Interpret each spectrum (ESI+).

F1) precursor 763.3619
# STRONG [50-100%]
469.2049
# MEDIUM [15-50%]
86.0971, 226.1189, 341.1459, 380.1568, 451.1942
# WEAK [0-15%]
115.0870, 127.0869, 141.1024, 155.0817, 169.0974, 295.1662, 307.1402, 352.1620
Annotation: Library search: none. Formula: undetermined. Small ions: 127.0869 C6H11N2O+, 115.0870 C5H11N2O+, 86.0971 C5H12N+. Observed at 133 s.

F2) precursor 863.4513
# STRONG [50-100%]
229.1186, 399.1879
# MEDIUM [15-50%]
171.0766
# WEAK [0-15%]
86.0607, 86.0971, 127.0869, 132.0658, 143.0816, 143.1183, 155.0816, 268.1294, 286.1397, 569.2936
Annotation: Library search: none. Formula: undetermined. Small ions: 171.0766 C7H11N2O3+, 132.0658 C5H10NO3+, 86.0607 C4H8NO+. Observed at 134 s.

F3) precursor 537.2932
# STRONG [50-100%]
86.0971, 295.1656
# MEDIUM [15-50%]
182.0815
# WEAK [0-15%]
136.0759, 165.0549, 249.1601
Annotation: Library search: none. Ranked ion formulas (unconfirmed): C26H41N4O8+, score 0.11. Small ions: 136.0759 C8H10NO+, 86.0971 C5H12N+. Observed at 135 s.

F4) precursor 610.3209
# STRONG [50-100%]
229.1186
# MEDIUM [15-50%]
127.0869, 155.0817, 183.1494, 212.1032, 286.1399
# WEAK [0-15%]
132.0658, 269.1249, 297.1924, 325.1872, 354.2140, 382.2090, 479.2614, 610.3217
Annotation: Likely formula C27H43N7O9 ([M+H]+, ion C27H44N7O9+). Likely class: Polypeptides. Observed at 136 s.
Fragment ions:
610.3217 C27H44N7O9+ (precursor)
479.2614 C22H35N6O6+
286.1399 C12H20N3O5+
229.1186 C10H17N2O4+
212.1032 C9H14N3O3+
183.1494 C10H19N2O+
155.0817 C7H11N2O2+
132.0658 C5H10NO3+
127.0869 C6H11N2O+

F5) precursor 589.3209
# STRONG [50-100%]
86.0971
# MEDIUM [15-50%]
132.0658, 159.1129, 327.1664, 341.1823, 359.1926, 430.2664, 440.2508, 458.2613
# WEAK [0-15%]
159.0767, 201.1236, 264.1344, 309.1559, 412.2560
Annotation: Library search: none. Formula: undetermined. Small ions: 159.0767 C6H11N2O3+, 132.0658 C5H10NO3+, 86.0971 C5H12N+. Observed at 140 s.

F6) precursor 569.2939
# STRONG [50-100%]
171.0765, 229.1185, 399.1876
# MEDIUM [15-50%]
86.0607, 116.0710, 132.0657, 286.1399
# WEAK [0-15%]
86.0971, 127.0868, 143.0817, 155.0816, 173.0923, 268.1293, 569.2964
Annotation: Likely formula C25H40N6O9 ([M+H]+, ion C25H41N6O9+). Observed at 144 s.
Chance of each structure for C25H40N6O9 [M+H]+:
CC(C)CC(NC(=O)CN)C(=O)N1CC(O)CC1C(=O)NCC(=O)N1CCCC1C(=O)N1CC(O)CC1C(=O)O (in silico), p=8%
CCC(C)C(NC(=O)CN)C(=O)N1CC(O)CC1C(=O)NCC(=O)N1CCCC1C(=O)N1CC(O)CC1C(=O)O (in silico), p=3%
something else, p=89%
Fragment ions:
569.2964 C25H41N6O9+ (precursor)
399.1876 C17H27N4O7+
286.1399 C12H20N3O5+
268.1293 C12H18N3O4+
229.1185 C10H17N2O4+
173.0923 C7H13N2O3+
171.0765 C7H11N2O3+
155.0816 C7H11N2O2+
143.0817 C6H11N2O2+
132.0657 C5H10NO3+
127.0868 C6H11N2O+
116.0710 C5H10NO2+
86.0971 C5H12N+
86.0607 C4H8NO+

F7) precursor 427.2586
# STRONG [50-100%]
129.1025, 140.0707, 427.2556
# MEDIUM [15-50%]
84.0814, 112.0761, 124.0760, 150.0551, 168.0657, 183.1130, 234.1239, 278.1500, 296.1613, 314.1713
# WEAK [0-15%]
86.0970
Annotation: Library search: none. Formula: undetermined. Small ions: 129.1025 C6H13N2O+, 124.0760 C7H10NO+, 112.0761 C6H10NO+, 86.0970 C5H12N+, 84.0814 C5H10N+. Observed at 158 s.

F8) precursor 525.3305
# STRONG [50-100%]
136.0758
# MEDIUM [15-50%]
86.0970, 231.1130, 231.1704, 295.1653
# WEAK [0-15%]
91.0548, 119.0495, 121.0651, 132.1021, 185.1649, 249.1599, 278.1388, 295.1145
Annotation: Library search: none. Formula: undetermined. Small ions: 132.1021 C6H14NO2+, 86.0970 C5H12N+. Observed at 164 s.

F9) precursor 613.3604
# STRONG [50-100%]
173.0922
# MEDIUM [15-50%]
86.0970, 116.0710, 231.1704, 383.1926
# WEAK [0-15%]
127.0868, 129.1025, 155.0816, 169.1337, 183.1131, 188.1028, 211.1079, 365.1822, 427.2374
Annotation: Best ion formula, uncertain: C28H49N6O9+. Observed at 170 s.
Fragment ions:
383.1926 C17H27N4O6+
231.1704 C11H23N2O3+
211.1079 C10H15N2O3+
188.1028 C7H14N3O3+
183.1131 C9H15N2O2+
173.0922 C7H13N2O3+
169.1337 C9H17N2O+
155.0816 C7H11N2O2+
127.0868 C6H11N2O+
116.0710 C5H10NO2+
86.0970 C5H12N+

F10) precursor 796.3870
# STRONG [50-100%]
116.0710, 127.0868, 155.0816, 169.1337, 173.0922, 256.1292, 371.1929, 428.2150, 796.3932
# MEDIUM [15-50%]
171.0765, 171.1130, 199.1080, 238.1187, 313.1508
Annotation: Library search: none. Formula: undetermined. Small ions: 173.0922 C7H13N2O3+, 171.0765 C7H11N2O3+, 127.0868 C6H11N2O+, 116.0710 C5H10NO2+. Observed at 174 s.

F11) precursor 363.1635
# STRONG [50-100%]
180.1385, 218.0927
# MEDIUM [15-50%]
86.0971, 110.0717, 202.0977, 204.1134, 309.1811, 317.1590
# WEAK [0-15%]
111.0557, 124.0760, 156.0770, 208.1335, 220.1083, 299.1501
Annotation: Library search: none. Formula: undetermined. Precursor loses CH2O2 to 317.1590. Small ions: 156.0770 C6H10N3O2+, 124.0760 C7H10NO+, 111.0557 C5H7N2O+, 86.0971 C5H12N+. Observed at 178 s.

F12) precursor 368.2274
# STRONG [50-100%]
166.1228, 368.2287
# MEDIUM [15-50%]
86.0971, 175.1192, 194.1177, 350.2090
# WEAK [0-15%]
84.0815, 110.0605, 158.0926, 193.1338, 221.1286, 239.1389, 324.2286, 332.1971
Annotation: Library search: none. Ranked ion formulas (unconfirmed): C16H34NO8+, score 0.14; C20H34NO3S+, score 0.11. Small ions: 158.0926 C6H12N3O2+, 110.0605 C6H8NO+, 86.0971 C5H12N+, 84.0815 C5H10N+. Observed at 178 s.

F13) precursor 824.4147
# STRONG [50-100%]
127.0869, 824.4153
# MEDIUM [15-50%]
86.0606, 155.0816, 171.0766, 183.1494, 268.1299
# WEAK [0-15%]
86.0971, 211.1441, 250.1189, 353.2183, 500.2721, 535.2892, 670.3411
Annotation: Likely formula C36H57N9O13 ([M+H]+, ion C36H58N9O13+). Observed at 181 s.
Fragment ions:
824.4153 C36H58N9O13+ (precursor)
250.1189 C12H16N3O3+
211.1441 C11H19N2O2+
183.1494 C10H19N2O+
171.0766 C7H11N2O3+
155.0816 C7H11N2O2+
127.0869 C6H11N2O+
86.0971 C5H12N+
86.0606 C4H8NO+

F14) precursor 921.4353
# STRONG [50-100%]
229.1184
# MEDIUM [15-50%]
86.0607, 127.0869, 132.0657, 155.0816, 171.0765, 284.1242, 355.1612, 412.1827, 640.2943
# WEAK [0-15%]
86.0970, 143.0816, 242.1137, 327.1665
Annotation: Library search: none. Formula: undetermined. Small ions: 171.0765 C7H11N2O3+, 143.0816 C6H11N2O2+, 132.0657 C5H10NO3+, 127.0869 C6H11N2O+, 86.0970 C5H12N+, 86.0607 C4H8NO+. Observed at 182 s.

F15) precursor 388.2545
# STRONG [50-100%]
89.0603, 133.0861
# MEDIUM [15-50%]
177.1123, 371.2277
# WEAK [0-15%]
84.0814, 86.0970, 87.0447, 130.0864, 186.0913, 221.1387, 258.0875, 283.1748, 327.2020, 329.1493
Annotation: [M+NH4]+ of C16H34O9, probably Octaethylene glycol, OCCOCCOCCOCCOCCOCCOCCOCCO. Likely class: Organooxygen compounds. Observed at 185 s.
Chance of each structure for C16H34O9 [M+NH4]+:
Octaethylene glycol, OCCOCCOCCOCCOCCOCCOCCOCCO, p=90%
something else, p=10%
Fragment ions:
371.2277 C16H35O9+
177.1123 C8H17O4+ (*CCOCCOCCOCCO)
133.0861 C6H13O3+ (*CCOCCOCCO)
89.0603 C4H9O2+ (*CCOCCO)

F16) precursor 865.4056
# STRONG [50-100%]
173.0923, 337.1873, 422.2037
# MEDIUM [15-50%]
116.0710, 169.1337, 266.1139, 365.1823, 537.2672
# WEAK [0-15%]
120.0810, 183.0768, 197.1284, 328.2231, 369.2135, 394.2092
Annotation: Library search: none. Formula: undetermined. Small ions: 173.0923 C7H13N2O3+, 120.0810 C8H10N+, 116.0710 C5H10NO2+. Observed at 187 s.

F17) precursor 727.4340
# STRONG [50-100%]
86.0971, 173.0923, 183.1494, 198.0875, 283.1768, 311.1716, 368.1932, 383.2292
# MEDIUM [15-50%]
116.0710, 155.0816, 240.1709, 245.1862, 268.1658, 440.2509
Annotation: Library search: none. Formula: undetermined. Small ions: 173.0923 C7H13N2O3+, 116.0710 C5H10NO2+, 86.0971 C5H12N+. Observed at 202 s.

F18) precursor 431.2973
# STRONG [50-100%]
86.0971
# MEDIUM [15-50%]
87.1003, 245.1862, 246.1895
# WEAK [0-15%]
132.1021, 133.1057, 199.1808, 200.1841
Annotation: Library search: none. Formula: undetermined. Small ions: 132.1021 C6H14NO2+, 86.0971 C5H12N+. Observed at 205 s.

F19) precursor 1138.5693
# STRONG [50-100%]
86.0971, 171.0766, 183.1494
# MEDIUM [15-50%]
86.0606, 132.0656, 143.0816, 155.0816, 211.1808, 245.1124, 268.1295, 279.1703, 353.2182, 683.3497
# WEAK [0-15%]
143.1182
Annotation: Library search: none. Formula: undetermined. Small ions: 171.0766 C7H11N2O3+, 143.1182 C7H15N2O+, 143.0816 C6H11N2O2+, 132.0656 C5H10NO3+, 86.0971 C5H12N+, 86.0606 C4H8NO+. Observed at 220 s.

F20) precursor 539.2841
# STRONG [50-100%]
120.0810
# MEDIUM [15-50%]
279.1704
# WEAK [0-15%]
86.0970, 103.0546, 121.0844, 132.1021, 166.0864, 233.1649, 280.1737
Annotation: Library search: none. Formula: undetermined. Small ions: 120.0810 C8H10N+, 86.0970 C5H12N+. Observed at 223 s.

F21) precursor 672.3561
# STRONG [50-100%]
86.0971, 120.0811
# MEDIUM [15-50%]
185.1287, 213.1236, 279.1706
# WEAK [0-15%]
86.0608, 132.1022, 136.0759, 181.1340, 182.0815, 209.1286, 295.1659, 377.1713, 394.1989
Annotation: Best ion formula, uncertain: C41H46N5O4+. Likely class: Carboxylic acids and derivatives. Observed at 226 s.
Fragment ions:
394.1989 C22H26N4O3+•
295.1659 C15H23N2O4+
279.1706 C15H23N2O3+
213.1236 C10H17N2O3+
209.1286 C11H17N2O2+
185.1287 C9H17N2O2+
182.0815 C9H12NO3+
181.1340 C10H17N2O+
136.0759 C8H10NO+
132.1022 C6H14NO2+
120.0811 C8H10N+
86.0971 C5H12N+

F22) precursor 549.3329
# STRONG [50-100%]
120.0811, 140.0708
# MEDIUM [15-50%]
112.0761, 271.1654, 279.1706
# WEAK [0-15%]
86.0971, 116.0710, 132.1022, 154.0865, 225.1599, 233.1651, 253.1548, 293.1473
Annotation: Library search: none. Ranked ion formulas (unconfirmed): C33H45N2O5+, score 0.52; C25H49N4O7S+, score 0.17. Top candidate: [M+H]+ of C33H44N2O5. Under C33H45N2O5+: fragments: 279.1706 C15H23N2O3+, 271.1654 C13H23N2O4+, 253.1548 C13H21N2O3+, 225.1599 C12H21N2O2+, 140.0708 C7H10NO2+, 132.1022 C6H14NO2+, 120.0811 C8H10N+, 116.0710 C5H10NO2+, 112.0761 C6H10NO+, 86.0971 C5H12N+. Observed at 226 s.

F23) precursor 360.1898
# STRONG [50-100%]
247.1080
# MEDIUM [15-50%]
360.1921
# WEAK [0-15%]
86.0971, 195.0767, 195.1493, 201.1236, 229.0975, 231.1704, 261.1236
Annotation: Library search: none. Ranked ion formulas (unconfirmed): C17H27N3NaO4+, score 0.09. Small ions: 86.0971 C5H12N+. Observed at 227 s.

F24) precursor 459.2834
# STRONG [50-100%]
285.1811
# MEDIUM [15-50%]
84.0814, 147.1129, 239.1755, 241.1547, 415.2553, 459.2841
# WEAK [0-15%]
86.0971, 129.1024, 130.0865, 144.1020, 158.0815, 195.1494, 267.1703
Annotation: Best ion formula, uncertain: C21H39N4O7+. This ion alone may not settle the call. Observed at 228 s.
Fragment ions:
459.2841 C21H39N4O7+ (precursor)
415.2553 C19H35N4O6+
285.1811 C14H25N2O4+
267.1703 C14H23N2O3+
241.1547 C12H21N2O3+
239.1755 C13H23N2O2+
195.1494 C11H19N2O+
158.0815 C7H12NO3+
147.1129 C6H15N2O2+
144.1020 C7H14NO2+
130.0865 C6H12NO2+
129.1024 C6H13N2O+
86.0971 C5H12N+
84.0814 C5H10N+

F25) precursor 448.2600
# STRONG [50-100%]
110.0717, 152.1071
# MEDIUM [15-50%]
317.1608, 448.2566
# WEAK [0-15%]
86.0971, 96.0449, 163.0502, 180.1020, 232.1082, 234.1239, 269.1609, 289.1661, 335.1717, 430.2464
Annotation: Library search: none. Formula: undetermined. Small ions: 96.0449 C5H6NO+, 86.0971 C5H12N+. Observed at 229 s.

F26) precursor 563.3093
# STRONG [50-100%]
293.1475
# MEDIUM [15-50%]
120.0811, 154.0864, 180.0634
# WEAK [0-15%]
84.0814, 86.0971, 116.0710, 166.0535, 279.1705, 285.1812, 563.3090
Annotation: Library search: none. Formula: undetermined. Small ions: 120.0811 C8H10N+, 86.0971 C5H12N+. Observed at 230 s.

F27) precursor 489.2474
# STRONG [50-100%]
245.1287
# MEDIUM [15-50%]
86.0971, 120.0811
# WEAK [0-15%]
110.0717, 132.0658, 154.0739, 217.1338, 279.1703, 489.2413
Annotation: Best ion formula, uncertain: C28H33N4O4+. A better scan would help confirm this. Observed at 232 s.
Fragment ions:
245.1287 C14H17N2O2+
217.1338 C13H17N2O+
120.0811 C8H10N+
86.0971 C5H12N+

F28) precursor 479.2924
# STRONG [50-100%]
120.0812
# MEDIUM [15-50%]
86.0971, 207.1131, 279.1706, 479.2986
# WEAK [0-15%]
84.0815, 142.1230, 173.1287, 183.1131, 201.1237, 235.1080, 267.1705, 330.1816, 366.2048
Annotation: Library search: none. Ranked ion formulas (unconfirmed): C29H39N2O4+, score 0.66. Top candidate: [M+H]+ of C29H38N2O4. Under C29H39N2O4+: fragment formulas: 279.1706 C15H23N2O3+, 267.1705 C14H23N2O3+, 235.1080 C12H15N2O3+, 207.1131 C11H15N2O2+, 201.1237 C9H17N2O3+, 120.0812 C8H10N+, 86.0971 C5H12N+, 84.0815 C5H10N+. Observed at 232 s.

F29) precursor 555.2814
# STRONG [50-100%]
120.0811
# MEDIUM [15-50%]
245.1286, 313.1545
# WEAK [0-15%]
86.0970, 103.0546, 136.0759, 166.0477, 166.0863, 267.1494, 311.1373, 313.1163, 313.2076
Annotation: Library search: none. Formula: undetermined. Small ions: 120.0811 C8H10N+, 86.0970 C5H12N+. Observed at 236 s.

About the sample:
Source: Alteromonas
Mass spectrometer: Q Exactive
Sample: genotype: wild type; medium: iron-supplemented medium; extract: PPL SPE, not acidified
Study: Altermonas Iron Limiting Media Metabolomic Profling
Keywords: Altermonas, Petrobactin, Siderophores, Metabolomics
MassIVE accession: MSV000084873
